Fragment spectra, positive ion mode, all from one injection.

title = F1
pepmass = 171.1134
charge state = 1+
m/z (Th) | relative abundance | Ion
171.113 | 1.00 | C8H15N2O2+ precursor
143.165 | 0.01 | 
143.116 | 0.06 | C7H15N2O+ (loss of CO)
126.117 | 0.03 | 
126.089 | 0.19 | 
121.857 | 0.02 | 
114.154 | 0.02 | 
114.112 | 0.05 | 
114.091 | 0.31 | C6H12NO+ (loss of C2H3NO)
112.073 | 0.01 | 
112.038 | 0.10 | C5H6NO2+ (loss of C3H9N)
Interpretation: Ion C8H15N2O2+, likely [M+H]+ of C8H14N2O2; structure open. A better scan would help confirm this. Confidence 0.85. Eluted at 1.4 min.
Structure candidates, most likely first: 2-methyl-5-propan-2-yl-2,5-dihydropyrazine-3,6-diol, CC1N=C(O)C(C(C)C)N=C1O as [M+H]+: 0.34; Levetiracetam, CCC(C(N)=O)N1CCCC1=O as [M+H]+: 0.22; 2,8-diamino-8-oxooctanoic acid, NC(=O)CCCCCC(N)C(=O)O as [M+H-H2O]+: 0.04; other: 0.40

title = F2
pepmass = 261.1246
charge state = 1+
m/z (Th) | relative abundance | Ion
244.094 | 0.08 | 
233.130 | 0.04 | 
197.126 | 0.13 | 
187.126 | 0.10 | 
170.787 | 0.04 | 
169.059 | 0.08 | C7H9N2O3+ (loss of C7H8)
155.080 | 0.17 | 
154.075 | 0.33 | 
147.048 | 0.62 | 
136.126 | 0.04 | 
136.109 | 0.10 | 
136.076 | 0.63 | C8H10NO+
120.081 | 0.24 | C8H10N+
119.047 | 0.07 | 
114.054 | 0.24 | C5H8NO2+
114.028 | 0.06 | 
113.098 | 0.04 | 
113.071 | 0.51 | C5H9N2O+
113.034 | 0.19 | C4H5N2O2+
109.956 | 0.16 | 
107.081 | 0.07 | C3H11N2O2+
107.048 | 1.00 | C7H7O+
Interpretation: [M+H]+ of C14H16N2O3; a weak lead is cyclo(tyrosyl-prolyl), O=C1NC(Cc2ccc(O)cc2)C(=O)N2CCCC12 or something close to it. Likely class: Carboxylic acids and derivatives. Confidence 0.58. Eluted at 1.5 min.
Structure candidates for C14H16N2O3 [M+H]+, most likely first: cyclo(tyrosyl-prolyl), O=C1NC(Cc2ccc(O)cc2)C(=O)N2CCCC12: 0.58; other: 0.42

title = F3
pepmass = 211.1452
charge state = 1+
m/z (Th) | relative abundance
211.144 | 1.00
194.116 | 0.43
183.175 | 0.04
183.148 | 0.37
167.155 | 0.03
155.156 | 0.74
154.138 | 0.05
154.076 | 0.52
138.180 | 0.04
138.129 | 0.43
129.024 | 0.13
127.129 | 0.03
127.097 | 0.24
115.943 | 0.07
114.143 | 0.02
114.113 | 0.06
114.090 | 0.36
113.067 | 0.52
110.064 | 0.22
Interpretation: Ion formula C11H19N2O2+; adduct and structure open. Some main peaks are unassigned, so the spectrum may be mixed. Eluted at 1.8 min.

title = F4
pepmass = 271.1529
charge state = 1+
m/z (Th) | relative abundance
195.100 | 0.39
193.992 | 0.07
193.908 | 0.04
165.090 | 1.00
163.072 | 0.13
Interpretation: Ranked ion formulas (unconfirmed): C14H23O5+, score 0.10. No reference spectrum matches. Eluted at 1.9 min.

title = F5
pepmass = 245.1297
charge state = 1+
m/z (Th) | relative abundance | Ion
156.154 | 0.08 | 
154.095 | 0.08 | 
154.071 | 0.75 | 
153.065 | 0.15 | C7H9N2O2+ (loss of C7H8)
120.138 | 0.05 | 
120.115 | 0.07 | 
120.081 | 0.81 | C8H10N+
112.026 | 0.47 | C4H4N2O2+•
103.103 | 0.06 | 
103.072 | 0.18 | 
103.055 | 1.00 | C8H7+
Interpretation: Likely cyclo(L-Phe-D-Pro), O=C1NC(Cc2ccccc2)C(=O)N2CCCC12 or a close isomer (C14H16N2O2, [M+H]+). Likely class: Carboxylic acids and derivatives. Confidence 0.85. Eluted at 2.0 min.
Structure candidates for C14H16N2O2 [M+H]+, most likely first: cyclo(L-Phe-D-Pro), O=C1NC(Cc2ccccc2)C(=O)N2CCCC12: 0.85; other: 0.15

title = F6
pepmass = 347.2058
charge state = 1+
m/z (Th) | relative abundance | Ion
315.180 | 0.29 | 
285.169 | 0.04 | 
283.163 | 0.05 | 
240.130 | 0.09 | 
239.187 | 0.04 | C12H23N4O+
239.127 | 1.00 | C11H17N3O3+•
207.101 | 0.06 | 
177.090 | 0.05 | 
164.070 | 0.05 | C9H10NO2+
163.072 | 0.63 | 
Interpretation: [M+H]+ of C13H26N6O5; best candidate, uncertain: COCNc1nc(N(COC)COC)nc(N(COC)COC)n1. Likely class: Triazines. Confidence 0.67. Eluted at 2.4 min.
Structure candidates for C13H26N6O5 [M+H]+, most likely first: COCNc1nc(N(COC)COC)nc(N(COC)COC)n1: 0.67; other: 0.33

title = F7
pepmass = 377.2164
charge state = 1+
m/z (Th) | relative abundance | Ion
346.194 | 0.13 | C13H26N6O5+•
345.191 | 0.26 | 
345.156 | 0.05 | 
286.358 | 0.05 | 
283.750 | 0.04 | 
283.153 | 0.57 | 
281.907 | 0.04 | 
270.168 | 0.07 | 
270.140 | 0.19 | 
269.138 | 0.91 | C12H19N3O4+•
268.061 | 0.05 | 
253.139 | 0.19 | C9H21N2O6+
239.128 | 0.81 | 
209.001 | 0.07 | 
208.098 | 0.13 | 
207.101 | 1.00 | 
207.076 | 0.10 | C10H11N2O3+
206.101 | 0.04 | 
193.079 | 0.14 | 
177.088 | 0.30 | 
163.104 | 0.03 | 
163.074 | 0.33 | 
Interpretation: Likely COCN(CO)c1nc(N(COC)COC)nc(N(COC)COC)n1 (C14H28N6O6, [M+H]+). Confidence 0.76. Eluted at 2.4 min.
Structure candidates for C14H28N6O6 [M+H]+, most likely first: COCN(CO)c1nc(N(COC)COC)nc(N(COC)COC)n1: 0.76; COCN(COC)c1nc(N(COC)COC)nc(N(COC)OC)n1: 0.05; other: 0.19

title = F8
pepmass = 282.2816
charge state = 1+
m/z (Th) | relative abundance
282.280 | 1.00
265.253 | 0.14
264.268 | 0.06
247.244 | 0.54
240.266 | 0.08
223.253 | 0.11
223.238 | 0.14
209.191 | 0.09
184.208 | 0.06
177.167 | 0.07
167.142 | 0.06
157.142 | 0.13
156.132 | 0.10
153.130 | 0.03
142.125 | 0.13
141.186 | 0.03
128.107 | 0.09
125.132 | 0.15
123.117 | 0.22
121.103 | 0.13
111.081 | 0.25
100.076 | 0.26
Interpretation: Ion C18H36NO+, likely [M+H]+ of C18H35NO; structure open. Eluted at 5.3 min.

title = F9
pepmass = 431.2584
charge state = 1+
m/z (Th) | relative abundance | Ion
413.321 | 0.04 | 
261.720 | 0.05 | 
249.055 | 0.08 | 
235.038 | 0.18 | 
177.046 | 0.05 | 
137.143 | 0.04 | 
137.060 | 1.00 | C8H9O2+
119.049 | 0.13 | C8H7O+
109.067 | 0.05 | 
Interpretation: Best ion formula, uncertain: C22H40O6P+. A better scan would help confirm this. Confidence 0.68. Eluted at 5.4 min.
Structure candidates for C22H39O6P [M+H]+, most likely first: Salinipostin H, CCCCCCCCCCCCCOP1(=O)OCC2COC(=O)C2=C(CCC)O1: 0.30; other: 0.70

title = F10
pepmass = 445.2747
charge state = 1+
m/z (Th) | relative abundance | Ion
445.269 | 0.03 | C23H42O6P+ precursor
264.071 | 0.18 | 
263.137 | 0.03 | 
263.069 | 1.00 | C10H16O6P+
249.050 | 0.12 | C9H14O6P+
165.090 | 0.23 | C10H13O2+
147.081 | 0.22 | C10H11O+
124.084 | 0.07 | 
119.084 | 0.06 | 
Interpretation: Ion C23H42O6P+, likely [M+H]+ of C23H41O6P; structure open. A better scan would help confirm this. Confidence 0.72. Eluted at 5.5 min.
Structure candidates for C23H41O6P [M+H]+, most likely first: Salinipostin E, CCCCCCCCCCCCCOP1(=O)OCC2COC(=O)C2=C(CC(C)C)O1: 0.25; Salinipostin C, CCCCCCCCCCCCCOP1(=O)OCC2COC(=O)C2=C(CCCC)O1: 0.19; other: 0.56

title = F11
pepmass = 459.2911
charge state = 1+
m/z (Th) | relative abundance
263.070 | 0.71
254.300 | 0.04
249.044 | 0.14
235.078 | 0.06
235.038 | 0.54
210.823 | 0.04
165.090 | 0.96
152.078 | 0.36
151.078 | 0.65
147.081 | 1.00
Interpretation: Best ion formula, uncertain: C24H44O6P+. A better scan would help confirm this. Eluted at 5.7 min.

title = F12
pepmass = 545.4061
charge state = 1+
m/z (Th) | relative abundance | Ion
545.413 | 0.31 | 
514.377 | 0.09 | 
514.331 | 0.10 | 
513.926 | 0.07 | 
513.733 | 0.06 | 
513.496 | 0.04 | 
513.382 | 1.00 | 
438.325 | 0.06 | C19H44N5O6+
437.326 | 0.40 | C24H43N3O4+•
435.927 | 0.05 | 
360.214 | 0.05 | C16H30N3O6+
359.818 | 0.05 | 
359.205 | 0.17 | C14H27N6O5+
359.169 | 0.18 | 
358.315 | 0.04 | C18H40N5O2+
329.194 | 0.21 | 
327.770 | 0.04 | 
283.193 | 0.12 | 
283.153 | 0.77 | 
207.099 | 0.33 | C8H11N6O+
177.097 | 0.10 | C5H13N4O3+
177.086 | 0.19 | C6H13N2O4+
Interpretation: Ion C26H53N6O6+, likely [M+H]+ of C26H52N6O6; structure open. A better scan would help confirm this. Confidence 0.73. Eluted at 5.8 min.
Structure candidates for C26H52N6O6 [M+H]+, most likely first: CCCCCCCCCCCCOCN(COC)c1nc(N(COC)COC)nc(N(COC)COC)n1 (in silico): 0.16; other: 0.84

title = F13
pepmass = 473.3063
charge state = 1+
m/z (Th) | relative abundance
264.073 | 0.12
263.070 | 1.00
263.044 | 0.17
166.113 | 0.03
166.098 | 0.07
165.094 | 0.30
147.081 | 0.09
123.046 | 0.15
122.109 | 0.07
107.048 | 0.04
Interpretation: Best ion formula, uncertain: C25H46O6P+. Eluted at 5.9 min.

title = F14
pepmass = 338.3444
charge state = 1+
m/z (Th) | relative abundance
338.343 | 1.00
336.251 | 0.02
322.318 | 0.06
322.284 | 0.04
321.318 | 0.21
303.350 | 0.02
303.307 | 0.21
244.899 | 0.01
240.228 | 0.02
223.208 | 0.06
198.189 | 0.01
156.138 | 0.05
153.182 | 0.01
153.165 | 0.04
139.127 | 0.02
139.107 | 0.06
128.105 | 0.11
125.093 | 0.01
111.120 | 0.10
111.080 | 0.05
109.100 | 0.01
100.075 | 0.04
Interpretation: Best ion formula, uncertain: C22H44NO+. Eluted at 6.2 min.

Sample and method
Source: Salinispora mooreana
Instrument: 6520 Quadrupole Time-of-Flight LC/MS
Extract: ethyl acetate
Time: day 7
Medium: A1 medium
Strain: CNY_646
Setting: isolation site: Red sea
Title: Salinispora chemotyping project
Tags: salinispora
MassIVE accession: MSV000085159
